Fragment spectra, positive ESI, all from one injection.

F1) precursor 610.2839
69.0339,"88" = C4H5O+;
81.0702,"29";
85.0286,"86" = C4H5O2+;
87.0443,"132" = C4H7O2+;
89.0599,"179" = C4H9O2+;
95.0856,"27";
97.0285,"152" = C5H5O2+;
115.0391,"217" = C5H7O3+;
126.0552,"40";
127.0390,"26";
133.0497,"148" = C5H9O4+;
133.0860,"78" = C6H13O3+;
138.0550,"35";
145.0499,"34";
150.0764,"49" = C5H12NO4+;
197.0599,"64" = C13H9O2+;
204.0870,"38";
211.0756,"292" = C14H11O2+;
212.0797,"39";
225.0915,"74" = C15H13O2+;
235.0756,"67" = C16H11O2+;
249.0911,"36";
263.1436,"27";
281.1536,"999" = C19H21O2+;
282.1569,"192";
299.1644,"87" = C19H23O3+;
305.1531,"187" = C21H21O2+;
306.1562,"47";
319.1696,"31";
323.1639,"80" = C21H23O3+;
347.1648,"182";
348.1679,"25";
359.1653,"32";
365.1733,"29";
377.1755,"65";
447.3461,"28"
-> [M+NH4]+ of C30H40O12; a weak lead is Aceroside III, OCC1(O)COC(OCC2OC(OC3CCCCc4ccc(O)c(c4)Oc4ccc(cc4)CC3)C(O)C(O)C2O)C1O or something close to it. Eluted at 158 s.
Possible structures for C30H40O12 [M+NH4]+ (probability): Aceroside III, OCC1(O)COC(OCC2OC(OC3CCCCc4ccc(O)c(c4)Oc4ccc(cc4)CC3)C(O)C(O)C2O)C1O 0.34; OCC1(O)COC(OCC2OC(OC3CCCCc4ccc(O)c(c4)Oc4cccc(c4)CC3)C(O)C(O)C2O)C1O 0.13; something else 0.53

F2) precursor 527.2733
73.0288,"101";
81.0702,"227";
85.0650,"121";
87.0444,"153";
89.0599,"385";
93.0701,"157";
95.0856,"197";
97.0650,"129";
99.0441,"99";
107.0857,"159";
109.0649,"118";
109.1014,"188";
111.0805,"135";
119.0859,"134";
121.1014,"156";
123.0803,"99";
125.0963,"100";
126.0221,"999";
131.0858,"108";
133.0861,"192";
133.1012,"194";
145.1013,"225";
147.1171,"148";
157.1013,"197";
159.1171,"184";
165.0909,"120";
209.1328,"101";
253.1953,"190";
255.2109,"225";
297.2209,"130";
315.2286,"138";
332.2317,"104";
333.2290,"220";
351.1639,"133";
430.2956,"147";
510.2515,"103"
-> Low-mass fragments fit 159.1171 C12H15+, 157.1013 C12H13+, 147.1171 C11H15+, 145.1013 C11H13+, 133.1012 C10H13+, 131.0858 C10H11+, 121.1014 C9H13+, 119.0859 C9H11+, 109.1014 C8H13+, 107.0857 C8H11+, 95.0856 C7H11+, 93.0701 C7H9+, 89.0599 C4H9O2+, 87.0444 C4H7O2+, 81.0702 C6H9+, 73.0288 C3H5O2+. Commonly read as 89.0599 (polyethylene glycol unit), though other structures fit. Formula: undetermined. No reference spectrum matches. Eluted at 158 s.

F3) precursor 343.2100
59.0497,"999" = C3H7O+;
71.0495,"99" = C4H7O+;
81.0701,"65" = C6H9+;
83.0494,"69" = C5H7O+;
85.0287,"76" = C4H5O2+;
85.0650,"47" = C5H9O+;
89.0599,"52" = C4H9O2+;
93.0700,"61" = C7H9+;
95.0492,"50" = C6H7O+;
95.0857,"84" = C7H11+;
97.0649,"51" = C6H9O+;
99.0442,"147" = C5H7O2+;
101.0598,"66" = C5H9O2+;
105.0336,"173" = C7H5O+;
107.0856,"94" = C8H11+;
109.0650,"79" = C7H9O+;
109.1013,"53" = C8H13+;
119.0857,"44" = C9H11+;
121.1013,"76" = C9H13+;
123.0806,"66" = C8H11O+;
125.0962,"88" = C8H13O+;
127.0755,"72" = C7H11O2+;
141.0911,"62" = C8H13O2+;
145.1013,"54" = C11H13+ (loss of C7H18O6);
147.1171,"50" = C11H15+ (loss of C7H16O6);
149.0964,"48" = C10H13O+ (loss of C8H18O5);
163.0756,"287" = C10H11O2+ (loss of C8H20O4);
163.1119,"60" = C11H15O+ (loss of C7H16O5);
167.1434,"73" = C11H19O+ (loss of C7H12O5);
205.1224,"62";
221.1176,"45";
233.1537,"84" = C15H21O2+ (loss of C3H10O4);
273.1851,"61";
291.1591,"52" = C17H23O4+ (loss of CH8O2);
291.1956,"123";
309.1697,"75" = C17H25O5+ (loss of CH6O)
-> Best ion formula, uncertain: C18H31O6+. Eluted at 159 s.

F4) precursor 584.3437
81.0702,"69" = C6H9+;
85.0650,"64" = C5H9O+;
89.0598,"102" = C4H9O2+;
93.0702,"50" = C7H9+;
95.0856,"60" = C7H11+;
100.0758,"171" = C5H10NO+;
105.0698,"48" = C8H9+;
107.0856,"53" = C8H11+;
109.1013,"57" = C8H13+;
121.1013,"57" = C9H13+;
133.1011,"67" = C10H13+;
135.1173,"64" = C10H15+;
145.1012,"76" = C11H13+;
147.1168,"141" = C11H15+;
159.1171,"250" = C12H15+;
161.1327,"241" = C12H17+;
163.1116,"52" = C11H15O+;
173.1327,"123" = C13H17+;
175.1119,"70" = C12H15O+;
175.1486,"80" = C13H19+;
185.1326,"92" = C14H17+;
189.1273,"58" = C13H17O+;
199.1480,"129" = C15H19+;
209.1330,"59" = C16H17+;
213.1640,"80" = C16H21+;
223.1488,"56" = C17H19+;
227.1448,"53" = C16H19O+;
319.2421,"274" = C24H31+;
320.2465,"63";
337.2523,"543";
338.2563,"127";
354.2796,"595" = C24H36NO+;
355.2719,"129";
372.2903,"999" = C24H38NO2+;
373.2935,"262";
390.3014,"116" = C24H40NO3+ (loss of C6H10O7)
-> Ion C30H50NO10+, likely [M+H]+ of C30H49NO10; structure open. Class: Steroids and steroid derivatives. Eluted at 159 s.

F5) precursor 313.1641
60.0813,"110";
67.0547,"50" = C5H7+;
69.0339,"24";
71.0495,"26";
79.0545,"33";
81.0702,"77" = C6H9+;
85.0286,"999" = C4H5O2+;
86.0319,"90";
87.0326,"32";
93.0701,"38";
95.0856,"42" = C7H11+;
97.0649,"68" = C6H9O+;
97.1013,"40";
99.0442,"26";
105.0702,"23";
107.0857,"68" = C8H11+;
109.1013,"117" = C8H13+;
121.1012,"34";
123.0806,"52" = C8H11O+ (loss of C8H14O5);
123.1168,"43" = C9H15+ (loss of C7H10O6);
125.0599,"61" = C7H9O2+ (loss of C9H16O4);
125.0963,"70" = C8H13O+ (loss of C8H12O5);
127.1119,"27";
133.1013,"47" = C10H13+ (loss of C6H12O6);
141.0912,"39";
144.1019,"32";
151.1121,"62" = C10H15O+ (loss of C6H10O5);
159.0807,"30";
169.0863,"37";
173.0965,"25";
189.1124,"43" = C9H17O4+ (loss of C7H8O2);
191.1068,"23";
209.1177,"39";
253.1438,"50" = C14H21O4+ (loss of C2H4O2);
295.1544,"26";
313.1652,"29" = C16H25O6+ precursor
-> Best ion formula, uncertain: C16H25O6+. This ion alone may not settle the call. Eluted at 160 s.

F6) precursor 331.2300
71.0496,"59" = C4H7O+;
81.0702,"78" = C6H9+;
85.0287,"267" = C4H5O2+;
93.0700,"78" = C7H9+;
95.0857,"82" = C7H11+;
97.0650,"332" = C6H9O+;
97.1013,"57" = C7H13+;
99.0442,"63" = C5H7O2+;
105.0337,"80" = C7H5O+;
107.0857,"104" = C8H11+;
109.0650,"274" = C7H9O+;
109.1013,"57" = C8H13+;
111.0806,"69" = C7H11O+;
121.1013,"53" = C9H13+;
123.0806,"162" = C8H11O+;
125.0599,"89" = C7H9O2+;
125.0963,"138" = C8H13O+;
127.0756,"111" = C7H11O2+;
127.1119,"98" = C8H15O+;
141.0911,"167" = C8H13O2+ (loss of C13H18O);
147.1172,"52" = C11H15+ (loss of C10H16O3);
149.0600,"999" = C9H9O2+ (loss of C12H22O);
155.1069,"120" = C9H15O2+ (loss of C12H16O);
169.0864,"165" = C9H13O3+ (loss of C12H18);
175.1119,"57" = C12H15O+ (loss of C9H16O2);
189.1123,"75";
209.1176,"134" = C12H17O3+ (loss of C9H14);
211.1689,"72" = C13H23O2+ (loss of C8H8O);
261.1853,"50" = C17H25O2+ (loss of C4H6O);
267.1588,"56";
277.1803,"85" = C17H25O3+ (loss of C4H6);
279.1952,"197" = C17H27O3+ (loss of C4H4);
295.1546,"64";
295.1912,"172";
313.1643,"103";
331.2276,"219" = C21H31O3+ precursor
-> Best ion formula, uncertain: C21H31O3+. Eluted at 160 s.

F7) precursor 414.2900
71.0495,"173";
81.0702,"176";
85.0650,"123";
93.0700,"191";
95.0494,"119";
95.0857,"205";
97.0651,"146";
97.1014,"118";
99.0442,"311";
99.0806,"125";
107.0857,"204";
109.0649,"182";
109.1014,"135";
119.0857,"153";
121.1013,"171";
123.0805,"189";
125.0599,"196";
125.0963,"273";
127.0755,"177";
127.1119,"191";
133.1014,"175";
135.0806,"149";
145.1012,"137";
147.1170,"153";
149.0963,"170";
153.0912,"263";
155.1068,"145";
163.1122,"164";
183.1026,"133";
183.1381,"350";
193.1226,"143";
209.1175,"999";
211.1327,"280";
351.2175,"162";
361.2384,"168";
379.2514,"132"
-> Precursor loses H2O + NH3 to 379.2514. Low-mass fragments fit 163.1122 C11H15O+, 147.1170 C11H15+, 145.1012 C11H13+, 133.1014 C10H13+, 121.1013 C9H13+, 119.0857 C9H11+, 109.1014 C8H13+, 107.0857 C8H11+, 97.1014 C7H13+, 95.0857 C7H11+, 93.0700 C7H9+, 81.0702 C6H9+, 71.0495 C4H7O+. Formula: undetermined. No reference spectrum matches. Eluted at 160 s.

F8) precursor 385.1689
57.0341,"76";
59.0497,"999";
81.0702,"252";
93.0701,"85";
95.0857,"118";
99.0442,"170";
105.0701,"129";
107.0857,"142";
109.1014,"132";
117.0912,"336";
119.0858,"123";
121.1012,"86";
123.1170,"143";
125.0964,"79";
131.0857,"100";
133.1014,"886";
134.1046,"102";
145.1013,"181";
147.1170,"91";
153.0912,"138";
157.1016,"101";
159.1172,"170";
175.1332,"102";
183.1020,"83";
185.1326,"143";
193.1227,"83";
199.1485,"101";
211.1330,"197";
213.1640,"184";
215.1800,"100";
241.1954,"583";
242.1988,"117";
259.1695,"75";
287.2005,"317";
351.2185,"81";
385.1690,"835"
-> Candidate ion formulas, none certain: C19H29O6S+, score 0.51. The first would be C19H28O6S as [M+H]+. Assuming C19H29O6S+: peaks explained: 287.2005 C19H27O2+, 259.1695 C17H23O2+, 241.1954 C18H25+, 215.1800 C16H23+, 213.1640 C16H21+, 211.1330 C12H19O3+, 199.1485 C15H19+, 193.1227 C12H17O2+, 185.1326 C14H17+, 183.1020 C10H15O3+, 175.1332 C9H19O3+, 159.1172 C12H15+, 157.1016 C12H13+, 153.0912 C9H13O2+, 147.1170 C11H15+, 145.1013 C11H13+, 133.1014 C10H13+, 131.0857 C10H11+, 125.0964 C8H13O+, 123.1170 C9H15+, 121.1012 C9H13+, 119.0858 C9H11+, 117.0912 C6H13O2+, 109.1014 C8H13+, 107.0857 C8H11+, 105.0701 C8H9+, 99.0442 C5H7O2+, 95.0857 C7H11+, 93.0701 C7H9+, 81.0702 C6H9+, 59.0497 C3H7O+, 57.0341 C3H5O+. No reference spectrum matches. Eluted at 161 s.

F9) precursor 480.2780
81.0702,"77" = C6H9+;
85.0287,"59" = C4H5O2+;
85.0650,"62" = C5H9O+;
93.0701,"69" = C7H9+;
95.0856,"87" = C7H11+;
107.0493,"482" = C7H7O+;
107.0857,"83" = C8H11+;
109.1014,"88" = C8H13+;
119.0858,"62" = C9H11+;
121.1014,"74" = C9H13+;
123.0805,"57" = C8H11O+;
125.0963,"84" = C8H13O+;
126.0221,"999" = C2H8NO3S+;
133.1013,"71" = C10H13+;
135.1171,"54" = C10H15+;
145.1015,"71" = C11H13+;
147.0806,"55" = C10H11O+;
147.1169,"77" = C11H15+;
159.1171,"150" = C12H15+;
161.1327,"91" = C12H17+;
173.1326,"61" = C13H17+;
185.1329,"51" = C14H17+;
189.1275,"141" = C13H17O+;
199.1483,"64" = C15H19+;
208.0637,"56" = C7H14NO4S+;
209.1334,"64" = C16H17+;
283.1693,"240" = C19H23O2+ (loss of C7H19NO3S);
285.1233,"55";
319.2423,"82" = C24H31+ (loss of C2H11NO5S);
337.2524,"159" = C24H33O+ (loss of C2H9NO4S);
355.2638,"188" = C24H35O2+ (loss of C2H7NO3S);
392.1972,"113";
452.2184,"405";
453.2218,"127";
462.2688,"92" = C26H40NO4S+ (loss of H2O);
480.2780,"102" = C26H42NO5S+ precursor
-> Best ion formula, uncertain: C26H42NO5S+. This scan alone may not settle the call. Eluted at 161 s.

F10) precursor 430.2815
71.0495,"272" = C4H7O+;
81.0702,"672" = C6H9+;
93.0701,"413" = C7H9+;
95.0494,"299" = C6H7O+;
95.0857,"518" = C7H11+;
97.1014,"454" = C7H13+;
99.0442,"999" = C5H7O2+;
99.0807,"250" = C6H11O+;
105.0701,"270" = C8H9+;
107.0857,"543" = C8H11+;
109.0650,"552" = C7H9O+;
109.1014,"326" = C8H13+;
111.0806,"276" = C7H11O+;
119.0857,"317" = C9H11+;
121.1015,"290" = C9H13+;
123.0806,"628" = C8H11O+;
125.0599,"256" = C7H9O2+;
125.0963,"805" = C8H13O+;
127.0756,"579" = C7H11O2+;
133.1014,"277" = C10H13+;
135.0807,"296" = C9H11O+;
137.0963,"314" = C9H13O+;
141.0911,"331" = C8H13O2+;
145.1015,"286" = C11H13+;
149.0964,"272" = C10H13O+;
151.0757,"283" = C9H11O2+;
153.0913,"310" = C9H13O2+;
155.1068,"254" = C9H15O2+;
165.0914,"601" = C10H13O2+;
167.1072,"250" = C10H15O2+;
183.1020,"504" = C10H15O3+;
189.1123,"349" = C9H17O4+;
209.1172,"274" = C12H17O3+;
287.1487,"431" = C14H23O6+ (loss of C8H17NO);
349.2017,"267" = C20H29O5+ (loss of C2H11NO2);
377.2334,"266" = C22H33O5+ (loss of 2 H2O + NH3)
-> Ion C22H40NO7+, likely [M+NH4]+ of C22H36O7; structure open. Eluted at 161 s.

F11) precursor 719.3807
84.0446,"165" = C4H6NO+;
89.0599,"36";
126.0551,"717" = C6H8NO2+;
127.0586,"39";
133.0860,"15";
138.0551,"139" = C7H8NO2+;
144.0659,"26";
168.0658,"78" = C8H10NO3+;
181.0499,"64" = C9H9O4+;
186.0762,"60" = C8H12NO4+;
204.0870,"999" = C8H14NO5+;
205.0905,"78"
-> Best ion formula, uncertain: C34H59N2O12S+. Eluted at 162 s.

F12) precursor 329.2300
71.0495,"422" = C4H7O+;
81.0701,"364" = C6H9+;
85.0287,"236" = C4H5O2+;
85.0650,"276" = C5H9O+;
93.0700,"375" = C7H9+;
95.0856,"512" = C7H11+;
97.0649,"273" = C6H9O+;
99.0442,"436" = C5H7O2+;
99.0805,"252" = C6H11O+;
107.0857,"470" = C8H11+;
109.0649,"243" = C7H9O+;
109.1013,"360" = C8H13+;
119.0858,"236" = C9H11+;
121.1013,"452" = C9H13+;
123.0806,"687" = C8H11O+;
125.0598,"275" = C7H9O2+;
125.0962,"535" = C8H13O+;
127.0755,"345" = C7H11O2+;
127.1119,"707" = C8H15O+;
133.1012,"260" = C10H13+ (loss of C8H20O5);
141.0912,"337" = C8H13O2+ (loss of C10H20O3);
147.1171,"232" = C11H15+ (loss of C7H18O5);
149.0964,"329" = C10H13O+ (loss of C8H20O4);
155.1068,"706" = C9H15O2+ (loss of C9H18O3);
165.1276,"255" = C11H17O+ (loss of C7H16O4);
167.1068,"238" = C10H15O2+ (loss of C8H18O3);
169.0863,"421" = C9H13O3+ (loss of C9H20O2);
189.1276,"486";
193.1589,"256" = C13H21O+ (loss of C5H12O4);
209.1175,"974";
211.1695,"403" = C13H23O2+ (loss of C5H10O3);
275.2003,"534" = C18H27O2+ (loss of 3 H2O);
277.1797,"381" = C17H25O3+ (loss of CH8O2);
293.2108,"375" = C18H29O3+ (loss of 2 H2O);
295.1896,"999" = C17H27O4+ (loss of CH6O);
313.1643,"270"
-> Ion C18H33O5+, likely [M+H]+ of C18H32O5; structure open. Eluted at 162 s.

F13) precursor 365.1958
55.0548,"102" = C4H7+;
59.0497,"110" = C3H7O+;
67.0547,"85" = C5H7+;
71.0494,"72" = C4H7O+;
81.0701,"148" = C6H9+;
83.0858,"80" = C6H11+;
85.0286,"119" = C4H5O2+;
85.0650,"79" = C5H9O+;
93.0701,"112" = C7H9+;
95.0491,"77" = C6H7O+;
95.0856,"198" = C7H11+;
97.0650,"86" = C6H9O+;
99.0442,"143" = C5H7O2+;
107.0856,"122" = C8H11+;
109.0650,"104" = C7H9O+;
109.1014,"118" = C8H13+;
111.0804,"81" = C7H11O+;
119.0856,"89" = C9H11+;
121.1012,"116" = C9H13+;
123.0807,"112" = C8H11O+;
125.0963,"138" = C8H13O+;
133.1013,"82" = C10H13+;
135.0805,"82" = C9H11O+;
138.0549,"107";
139.1119,"83" = C9H15O+;
140.0684,"124";
141.0910,"83" = C8H13O2+;
149.0965,"85" = C10H13O+;
155.1071,"72" = C9H15O2+;
165.0910,"80" = C10H13O2+;
183.1024,"79" = C10H15O3+ (loss of C10H14O3);
201.1122,"171" = C10H17O4+ (loss of C10H12O2);
249.1457,"95";
293.2107,"124" = C18H29O3+ (loss of C2O3);
347.1847,"92" = C20H27O5+ (loss of H2O);
365.1939,"999" = C20H29O6+ precursor
-> Ion formula C20H29O6+; adduct and structure open. This scan alone may not settle the call. Eluted at 163 s.

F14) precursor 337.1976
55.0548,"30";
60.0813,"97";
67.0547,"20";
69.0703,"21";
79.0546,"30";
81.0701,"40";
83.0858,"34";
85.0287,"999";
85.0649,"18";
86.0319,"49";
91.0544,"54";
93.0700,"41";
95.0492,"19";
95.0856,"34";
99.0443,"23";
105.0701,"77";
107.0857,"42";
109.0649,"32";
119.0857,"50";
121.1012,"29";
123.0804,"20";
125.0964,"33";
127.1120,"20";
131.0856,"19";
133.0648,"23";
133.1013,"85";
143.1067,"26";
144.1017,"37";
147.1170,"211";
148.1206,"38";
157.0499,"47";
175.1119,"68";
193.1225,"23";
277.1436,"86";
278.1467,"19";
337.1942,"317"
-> Low-mass fragments fit 147.1170 C11H15+, 133.1013 C10H13+, 119.0857 C9H11+, 105.0701 C8H9+, 91.0544 C7H7+, 85.0287 C4H5O2+, 60.0813 C3H10N+. Commonly read as 85.0287 (the acylcarnitine marker), though other structures fit. Candidate ion formulas, none certain: C14H29N2O7+, score 0.12. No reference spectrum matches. Eluted at 163 s.

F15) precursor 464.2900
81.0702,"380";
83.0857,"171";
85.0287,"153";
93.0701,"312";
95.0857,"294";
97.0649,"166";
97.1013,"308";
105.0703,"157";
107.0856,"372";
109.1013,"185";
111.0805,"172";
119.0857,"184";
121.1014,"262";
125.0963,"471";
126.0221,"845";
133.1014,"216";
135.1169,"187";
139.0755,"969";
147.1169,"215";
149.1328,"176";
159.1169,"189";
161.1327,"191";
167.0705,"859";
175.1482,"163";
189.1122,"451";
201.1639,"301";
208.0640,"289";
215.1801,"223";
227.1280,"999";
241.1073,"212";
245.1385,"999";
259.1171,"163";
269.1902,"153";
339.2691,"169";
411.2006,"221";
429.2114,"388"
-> Low-mass fragments fit 161.1327 C12H17+, 159.1169 C12H15+, 149.1328 C11H17+, 147.1169 C11H15+, 135.1169 C10H15+, 133.1014 C10H13+, 121.1014 C9H13+, 119.0857 C9H11+, 109.1013 C8H13+, 107.0856 C8H11+, 105.0703 C8H9+, 97.1013 C7H13+, 95.0857 C7H11+, 93.0701 C7H9+, 85.0287 C4H5O2+, 83.0857 C6H11+, 81.0702 C6H9+. Formula: undetermined. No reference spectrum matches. Eluted at 163 s.

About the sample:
Species: Homo sapiens
Instrument: Q Exactive
Study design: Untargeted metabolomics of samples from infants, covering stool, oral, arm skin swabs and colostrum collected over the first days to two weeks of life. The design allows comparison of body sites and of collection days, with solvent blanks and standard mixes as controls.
Extract: ethanol-water (9:1)
Method: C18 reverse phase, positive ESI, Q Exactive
Material: feces
Time: day 9
MassIVE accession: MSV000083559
